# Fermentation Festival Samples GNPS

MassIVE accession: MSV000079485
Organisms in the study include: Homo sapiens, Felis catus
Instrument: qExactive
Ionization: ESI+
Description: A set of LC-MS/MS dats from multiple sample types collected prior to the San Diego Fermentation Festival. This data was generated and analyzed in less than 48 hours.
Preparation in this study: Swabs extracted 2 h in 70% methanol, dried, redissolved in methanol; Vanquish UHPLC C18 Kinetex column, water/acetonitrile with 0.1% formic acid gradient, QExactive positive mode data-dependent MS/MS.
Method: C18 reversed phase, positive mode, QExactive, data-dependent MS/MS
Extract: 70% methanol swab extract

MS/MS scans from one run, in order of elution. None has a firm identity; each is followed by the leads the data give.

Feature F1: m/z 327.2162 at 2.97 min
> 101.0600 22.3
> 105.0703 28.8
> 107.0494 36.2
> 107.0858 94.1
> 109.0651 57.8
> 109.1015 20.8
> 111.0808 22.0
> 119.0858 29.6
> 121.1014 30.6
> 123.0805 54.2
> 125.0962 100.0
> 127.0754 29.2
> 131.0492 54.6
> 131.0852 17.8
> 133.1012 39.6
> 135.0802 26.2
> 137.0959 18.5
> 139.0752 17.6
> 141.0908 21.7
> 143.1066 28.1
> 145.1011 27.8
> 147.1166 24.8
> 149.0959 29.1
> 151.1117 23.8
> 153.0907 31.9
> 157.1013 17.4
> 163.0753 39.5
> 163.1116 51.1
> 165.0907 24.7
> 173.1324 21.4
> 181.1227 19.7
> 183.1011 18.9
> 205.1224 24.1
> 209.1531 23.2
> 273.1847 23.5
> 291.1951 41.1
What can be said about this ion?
Fragments with one fitting formula: 157.1013 C12H13+, 147.1166 C11H15+, 133.1012 C10H13+, 125.0962 C8H13O+, 123.0805 C8H11O+, 119.0858 C9H11+, 111.0808 C7H11O+, 109.1015 C8H13+, 109.0651 C7H9O+, 107.0858 C8H11+, 107.0494 C7H7O+, 105.0703 C8H9+, 101.0600 C5H9O2+.

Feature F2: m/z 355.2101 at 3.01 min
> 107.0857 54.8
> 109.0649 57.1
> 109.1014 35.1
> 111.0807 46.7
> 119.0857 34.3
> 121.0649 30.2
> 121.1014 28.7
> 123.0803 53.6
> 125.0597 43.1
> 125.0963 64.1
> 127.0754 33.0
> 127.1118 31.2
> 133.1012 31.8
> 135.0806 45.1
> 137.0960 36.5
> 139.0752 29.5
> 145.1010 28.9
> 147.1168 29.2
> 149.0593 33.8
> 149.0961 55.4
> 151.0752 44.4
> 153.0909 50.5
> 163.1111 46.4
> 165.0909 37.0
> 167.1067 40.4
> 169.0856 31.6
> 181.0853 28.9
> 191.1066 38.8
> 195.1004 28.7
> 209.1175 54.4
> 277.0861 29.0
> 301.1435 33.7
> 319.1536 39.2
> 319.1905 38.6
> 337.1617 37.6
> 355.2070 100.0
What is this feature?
Fragments with one fitting formula: 147.1168 C11H15+, 145.1010 C11H13+, 135.0806 C9H11O+, 133.1012 C10H13+, 125.0963 C8H13O+, 121.0649 C8H9O+, 119.0857 C9H11+, 111.0807 C7H11O+, 109.1014 C8H13+, 109.0649 C7H9O+, 107.0857 C8H11+.

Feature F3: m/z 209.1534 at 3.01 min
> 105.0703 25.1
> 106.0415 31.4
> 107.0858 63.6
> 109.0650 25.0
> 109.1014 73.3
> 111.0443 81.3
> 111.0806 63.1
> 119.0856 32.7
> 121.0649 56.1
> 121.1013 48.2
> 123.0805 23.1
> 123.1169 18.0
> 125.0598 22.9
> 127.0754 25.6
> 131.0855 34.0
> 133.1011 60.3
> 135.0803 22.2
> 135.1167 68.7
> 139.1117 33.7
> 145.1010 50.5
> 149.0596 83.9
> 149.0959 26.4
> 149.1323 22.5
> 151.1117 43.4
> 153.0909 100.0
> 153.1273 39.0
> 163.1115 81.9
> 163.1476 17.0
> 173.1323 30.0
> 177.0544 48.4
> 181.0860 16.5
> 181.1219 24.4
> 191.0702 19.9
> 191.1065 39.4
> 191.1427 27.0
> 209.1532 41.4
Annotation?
Fragments with one fitting formula: 163.1476 C12H19+, 149.1323 C11H17+, 135.1167 C10H15+, 133.1011 C10H13+, 123.1169 C9H15+, 121.0649 C8H9O+, 119.0856 C9H11+, 111.0806 C7H11O+, 111.0443 C6H7O2+, 109.1014 C8H13+, 109.0650 C7H9O+, 107.0858 C8H11+, 105.0703 C8H9+.

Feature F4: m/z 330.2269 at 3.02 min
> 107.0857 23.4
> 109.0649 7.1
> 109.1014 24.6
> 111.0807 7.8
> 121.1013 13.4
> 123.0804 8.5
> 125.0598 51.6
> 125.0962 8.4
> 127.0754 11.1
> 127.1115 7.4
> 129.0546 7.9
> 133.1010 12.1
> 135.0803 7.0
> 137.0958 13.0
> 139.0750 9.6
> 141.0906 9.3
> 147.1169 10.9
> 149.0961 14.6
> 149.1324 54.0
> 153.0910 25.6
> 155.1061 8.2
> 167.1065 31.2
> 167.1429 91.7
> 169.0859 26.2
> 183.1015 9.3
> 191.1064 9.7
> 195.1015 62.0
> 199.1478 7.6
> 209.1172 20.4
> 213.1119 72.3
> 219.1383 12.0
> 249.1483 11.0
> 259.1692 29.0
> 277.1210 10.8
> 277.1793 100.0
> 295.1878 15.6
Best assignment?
Fragments with one fitting formula: 149.1324 C11H17+, 147.1169 C11H15+, 125.0962 C8H13O+, 125.0598 C7H9O2+, 111.0807 C7H11O+, 109.1014 C8H13+, 109.0649 C7H9O+, 107.0857 C8H11+.

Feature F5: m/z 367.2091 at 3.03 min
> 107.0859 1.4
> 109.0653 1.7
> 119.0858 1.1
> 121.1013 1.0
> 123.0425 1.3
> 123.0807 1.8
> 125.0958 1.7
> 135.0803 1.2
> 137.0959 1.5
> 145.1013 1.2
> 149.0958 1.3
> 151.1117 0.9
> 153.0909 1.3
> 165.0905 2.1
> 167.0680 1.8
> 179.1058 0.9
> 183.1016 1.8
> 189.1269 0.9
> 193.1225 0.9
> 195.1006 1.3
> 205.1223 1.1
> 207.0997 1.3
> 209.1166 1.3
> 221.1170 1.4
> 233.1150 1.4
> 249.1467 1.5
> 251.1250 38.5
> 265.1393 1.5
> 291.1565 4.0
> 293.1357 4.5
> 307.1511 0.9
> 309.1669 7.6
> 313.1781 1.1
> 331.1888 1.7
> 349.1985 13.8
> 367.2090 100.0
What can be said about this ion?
No confident match or formula.

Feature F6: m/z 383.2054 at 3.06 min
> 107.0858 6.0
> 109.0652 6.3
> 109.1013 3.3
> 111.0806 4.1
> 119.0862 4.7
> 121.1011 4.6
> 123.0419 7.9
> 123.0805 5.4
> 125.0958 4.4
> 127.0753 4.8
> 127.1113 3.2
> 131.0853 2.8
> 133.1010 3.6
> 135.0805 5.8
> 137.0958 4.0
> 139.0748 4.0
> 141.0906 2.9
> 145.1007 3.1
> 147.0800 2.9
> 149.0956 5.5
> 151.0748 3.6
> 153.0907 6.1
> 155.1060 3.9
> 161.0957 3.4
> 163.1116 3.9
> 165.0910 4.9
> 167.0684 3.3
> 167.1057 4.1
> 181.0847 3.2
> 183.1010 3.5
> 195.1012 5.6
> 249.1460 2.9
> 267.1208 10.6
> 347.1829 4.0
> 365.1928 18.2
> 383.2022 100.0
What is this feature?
Fragments with one fitting formula: 145.1007 C11H13+, 135.0805 C9H11O+, 133.1010 C10H13+, 131.0853 C10H11+, 123.0805 C8H11O+, 119.0862 C9H11+, 111.0806 C7H11O+, 109.1013 C8H13+, 109.0652 C7H9O+, 107.0858 C8H11+.

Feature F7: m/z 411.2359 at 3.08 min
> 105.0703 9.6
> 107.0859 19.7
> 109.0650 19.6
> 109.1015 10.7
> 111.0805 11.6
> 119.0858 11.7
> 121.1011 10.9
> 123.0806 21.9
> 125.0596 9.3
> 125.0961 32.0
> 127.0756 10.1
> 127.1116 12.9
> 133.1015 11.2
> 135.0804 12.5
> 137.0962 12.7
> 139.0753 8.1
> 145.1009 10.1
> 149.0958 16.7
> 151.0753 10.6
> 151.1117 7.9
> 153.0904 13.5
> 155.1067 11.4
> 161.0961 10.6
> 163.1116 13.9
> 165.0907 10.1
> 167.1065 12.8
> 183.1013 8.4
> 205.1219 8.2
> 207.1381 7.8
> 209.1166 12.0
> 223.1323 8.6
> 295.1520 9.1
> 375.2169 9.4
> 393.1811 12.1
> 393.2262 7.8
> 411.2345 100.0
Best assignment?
Fragments with one fitting formula: 145.1009 C11H13+, 137.0962 C9H13O+, 133.1015 C10H13+, 127.0756 C7H11O2+, 123.0806 C8H11O+, 119.0858 C9H11+, 111.0805 C7H11O+, 109.1015 C8H13+, 109.0650 C7H9O+, 107.0859 C8H11+, 105.0703 C8H9+.

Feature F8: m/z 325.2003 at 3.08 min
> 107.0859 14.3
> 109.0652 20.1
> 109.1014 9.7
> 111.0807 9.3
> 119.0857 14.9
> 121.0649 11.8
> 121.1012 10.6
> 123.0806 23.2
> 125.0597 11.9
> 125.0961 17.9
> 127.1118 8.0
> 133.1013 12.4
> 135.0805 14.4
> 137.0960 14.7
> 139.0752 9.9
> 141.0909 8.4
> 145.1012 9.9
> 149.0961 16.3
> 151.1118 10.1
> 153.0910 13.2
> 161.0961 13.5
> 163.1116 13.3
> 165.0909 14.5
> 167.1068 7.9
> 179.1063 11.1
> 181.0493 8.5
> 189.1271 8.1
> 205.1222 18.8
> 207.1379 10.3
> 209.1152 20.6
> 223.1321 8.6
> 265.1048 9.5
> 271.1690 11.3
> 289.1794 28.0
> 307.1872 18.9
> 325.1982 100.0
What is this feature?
Fragments with one fitting formula: 145.1012 C11H13+, 133.1013 C10H13+, 123.0806 C8H11O+, 121.0649 C8H9O+, 119.0857 C9H11+, 111.0807 C7H11O+, 109.1014 C8H13+, 109.0652 C7H9O+, 107.0859 C8H11+.

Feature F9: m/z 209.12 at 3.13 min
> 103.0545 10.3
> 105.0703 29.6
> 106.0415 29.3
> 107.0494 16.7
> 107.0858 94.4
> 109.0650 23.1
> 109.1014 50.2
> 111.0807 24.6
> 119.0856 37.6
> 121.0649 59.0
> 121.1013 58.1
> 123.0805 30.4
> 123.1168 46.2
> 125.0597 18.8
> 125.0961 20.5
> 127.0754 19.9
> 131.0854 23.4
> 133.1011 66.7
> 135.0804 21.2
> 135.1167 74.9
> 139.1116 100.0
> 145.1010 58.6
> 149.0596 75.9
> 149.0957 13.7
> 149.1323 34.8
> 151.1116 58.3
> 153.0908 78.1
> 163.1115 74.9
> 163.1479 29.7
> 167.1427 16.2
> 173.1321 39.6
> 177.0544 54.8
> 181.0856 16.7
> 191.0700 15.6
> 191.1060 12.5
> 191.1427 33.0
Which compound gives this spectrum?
No confident match or formula.

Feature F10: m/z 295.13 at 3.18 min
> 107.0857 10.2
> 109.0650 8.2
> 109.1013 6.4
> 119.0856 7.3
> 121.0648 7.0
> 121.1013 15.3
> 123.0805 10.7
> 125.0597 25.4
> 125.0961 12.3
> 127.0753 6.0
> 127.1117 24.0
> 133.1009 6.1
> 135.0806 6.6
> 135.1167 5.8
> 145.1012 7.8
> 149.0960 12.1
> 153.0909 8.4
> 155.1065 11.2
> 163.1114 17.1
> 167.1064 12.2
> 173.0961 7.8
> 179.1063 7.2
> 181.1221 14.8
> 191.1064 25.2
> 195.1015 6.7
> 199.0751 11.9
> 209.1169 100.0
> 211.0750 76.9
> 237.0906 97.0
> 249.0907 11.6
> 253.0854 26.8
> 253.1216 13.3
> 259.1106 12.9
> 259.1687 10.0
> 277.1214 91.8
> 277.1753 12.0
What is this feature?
Fragments with one fitting formula: 145.1012 C11H13+, 135.1167 C10H15+, 135.0806 C9H11O+, 133.1009 C10H13+, 119.0856 C9H11+, 109.1013 C8H13+, 109.0650 C7H9O+, 107.0857 C8H11+.

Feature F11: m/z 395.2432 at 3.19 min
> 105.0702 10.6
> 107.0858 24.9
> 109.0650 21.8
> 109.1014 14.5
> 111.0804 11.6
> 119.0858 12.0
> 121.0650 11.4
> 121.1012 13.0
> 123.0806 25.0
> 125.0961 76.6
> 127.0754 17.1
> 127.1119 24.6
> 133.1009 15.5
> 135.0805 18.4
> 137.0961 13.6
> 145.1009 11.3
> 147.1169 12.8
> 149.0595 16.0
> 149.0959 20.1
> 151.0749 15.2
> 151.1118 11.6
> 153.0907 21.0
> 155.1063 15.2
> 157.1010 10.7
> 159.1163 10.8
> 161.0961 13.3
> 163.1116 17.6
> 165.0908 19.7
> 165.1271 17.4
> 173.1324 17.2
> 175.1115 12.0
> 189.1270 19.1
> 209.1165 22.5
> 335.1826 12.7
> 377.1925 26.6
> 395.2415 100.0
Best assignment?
Fragments with one fitting formula: 173.1324 C13H17+, 159.1163 C12H15+, 157.1010 C12H13+, 151.1118 C10H15O+, 147.1169 C11H15+, 145.1009 C11H13+, 135.0805 C9H11O+, 133.1009 C10H13+, 127.1119 C8H15O+, 123.0806 C8H11O+, 121.0650 C8H9O+, 119.0858 C9H11+, 109.1014 C8H13+, 109.0650 C7H9O+, 107.0858 C8H11+, 105.0702 C8H9+.

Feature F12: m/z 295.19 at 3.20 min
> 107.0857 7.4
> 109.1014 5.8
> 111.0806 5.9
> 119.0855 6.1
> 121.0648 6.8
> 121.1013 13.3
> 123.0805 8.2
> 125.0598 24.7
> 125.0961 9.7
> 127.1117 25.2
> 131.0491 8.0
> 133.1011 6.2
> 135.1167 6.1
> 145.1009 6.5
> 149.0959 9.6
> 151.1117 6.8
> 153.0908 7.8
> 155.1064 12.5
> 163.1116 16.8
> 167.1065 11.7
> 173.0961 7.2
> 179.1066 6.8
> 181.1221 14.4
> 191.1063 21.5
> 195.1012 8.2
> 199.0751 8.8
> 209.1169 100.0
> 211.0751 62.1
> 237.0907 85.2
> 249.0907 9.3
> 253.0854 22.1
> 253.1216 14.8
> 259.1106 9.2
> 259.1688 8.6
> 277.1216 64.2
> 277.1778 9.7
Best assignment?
Fragments with one fitting formula: 145.1009 C11H13+, 135.1167 C10H15+, 133.1011 C10H13+, 125.0598 C7H9O2+, 119.0855 C9H11+, 111.0806 C7H11O+, 109.1014 C8H13+, 107.0857 C8H11+.

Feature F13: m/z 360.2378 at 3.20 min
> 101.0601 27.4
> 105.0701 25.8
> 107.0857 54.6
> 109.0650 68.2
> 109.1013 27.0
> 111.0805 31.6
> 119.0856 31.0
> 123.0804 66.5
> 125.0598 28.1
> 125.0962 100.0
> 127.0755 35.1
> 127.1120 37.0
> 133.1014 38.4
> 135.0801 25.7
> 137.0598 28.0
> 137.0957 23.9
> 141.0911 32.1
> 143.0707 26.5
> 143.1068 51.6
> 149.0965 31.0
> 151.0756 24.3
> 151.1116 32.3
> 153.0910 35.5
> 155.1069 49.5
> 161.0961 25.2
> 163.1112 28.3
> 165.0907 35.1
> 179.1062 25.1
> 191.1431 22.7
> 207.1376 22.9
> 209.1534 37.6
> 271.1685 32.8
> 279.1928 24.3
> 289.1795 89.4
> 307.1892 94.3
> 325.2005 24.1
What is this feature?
Fragments with one fitting formula: 155.1069 C9H15O2+, 149.0965 C10H13O+, 143.1068 C8H15O2+, 143.0707 C7H11O3+, 141.0911 C8H13O2+, 133.1014 C10H13+, 127.1120 C8H15O+, 127.0755 C7H11O2+, 125.0962 C8H13O+, 125.0598 C7H9O2+, 119.0856 C9H11+, 109.1013 C8H13+, 109.0650 C7H9O+, 107.0857 C8H11+, 105.0701 C8H9+, 101.0601 C5H9O2+.

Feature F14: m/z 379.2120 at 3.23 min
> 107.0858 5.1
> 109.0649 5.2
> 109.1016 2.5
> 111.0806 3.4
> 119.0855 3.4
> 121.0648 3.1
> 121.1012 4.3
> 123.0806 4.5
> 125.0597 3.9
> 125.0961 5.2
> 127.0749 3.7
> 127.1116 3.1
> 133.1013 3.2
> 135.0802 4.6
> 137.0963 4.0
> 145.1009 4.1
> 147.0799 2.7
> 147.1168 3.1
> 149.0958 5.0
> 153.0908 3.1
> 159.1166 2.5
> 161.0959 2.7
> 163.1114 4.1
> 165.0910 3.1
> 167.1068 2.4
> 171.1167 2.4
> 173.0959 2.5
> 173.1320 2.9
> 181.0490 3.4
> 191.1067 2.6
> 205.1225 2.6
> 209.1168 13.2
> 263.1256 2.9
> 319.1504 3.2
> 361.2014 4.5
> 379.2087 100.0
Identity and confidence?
Fragments with one fitting formula: 173.1320 C13H17+, 171.1167 C13H15+, 159.1166 C12H15+, 147.1168 C11H15+, 145.1009 C11H13+, 137.0963 C9H13O+, 133.1013 C10H13+, 123.0806 C8H11O+, 119.0855 C9H11+, 111.0806 C7H11O+, 109.1016 C8H13+, 109.0649 C7H9O+, 107.0858 C8H11+.

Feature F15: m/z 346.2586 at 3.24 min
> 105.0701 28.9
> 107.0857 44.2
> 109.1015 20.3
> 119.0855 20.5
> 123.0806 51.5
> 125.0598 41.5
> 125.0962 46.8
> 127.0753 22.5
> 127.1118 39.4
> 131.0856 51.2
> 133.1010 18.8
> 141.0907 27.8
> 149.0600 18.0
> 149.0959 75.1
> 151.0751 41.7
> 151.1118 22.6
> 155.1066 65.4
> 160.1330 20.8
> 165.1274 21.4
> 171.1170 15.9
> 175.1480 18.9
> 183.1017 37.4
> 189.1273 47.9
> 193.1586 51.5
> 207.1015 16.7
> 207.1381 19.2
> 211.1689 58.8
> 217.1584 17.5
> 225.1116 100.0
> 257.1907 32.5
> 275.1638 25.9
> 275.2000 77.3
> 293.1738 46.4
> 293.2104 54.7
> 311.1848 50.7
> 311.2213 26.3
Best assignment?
Fragments with one fitting formula: 133.1010 C10H13+, 131.0856 C10H11+, 125.0962 C8H13O+, 125.0598 C7H9O2+, 123.0806 C8H11O+, 119.0855 C9H11+, 109.1015 C8H13+, 107.0857 C8H11+, 105.0701 C8H9+.

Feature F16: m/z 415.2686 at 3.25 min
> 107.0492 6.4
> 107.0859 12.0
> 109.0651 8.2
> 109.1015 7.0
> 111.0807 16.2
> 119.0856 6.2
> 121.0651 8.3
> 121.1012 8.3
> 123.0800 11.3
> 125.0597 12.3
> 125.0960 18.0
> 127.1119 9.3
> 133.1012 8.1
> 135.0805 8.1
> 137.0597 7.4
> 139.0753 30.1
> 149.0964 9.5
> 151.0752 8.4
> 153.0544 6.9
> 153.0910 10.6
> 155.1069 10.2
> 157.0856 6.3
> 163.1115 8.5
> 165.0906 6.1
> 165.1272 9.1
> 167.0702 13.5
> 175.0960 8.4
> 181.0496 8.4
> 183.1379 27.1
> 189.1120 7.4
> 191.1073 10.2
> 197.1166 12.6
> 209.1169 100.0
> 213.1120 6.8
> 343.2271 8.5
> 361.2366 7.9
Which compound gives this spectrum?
Fragments with one fitting formula: 155.1069 C9H15O2+, 149.0964 C10H13O+, 133.1012 C10H13+, 127.1119 C8H15O+, 121.0651 C8H9O+, 119.0856 C9H11+, 111.0807 C7H11O+, 109.1015 C8H13+, 109.0651 C7H9O+, 107.0859 C8H11+, 107.0492 C7H7O+.
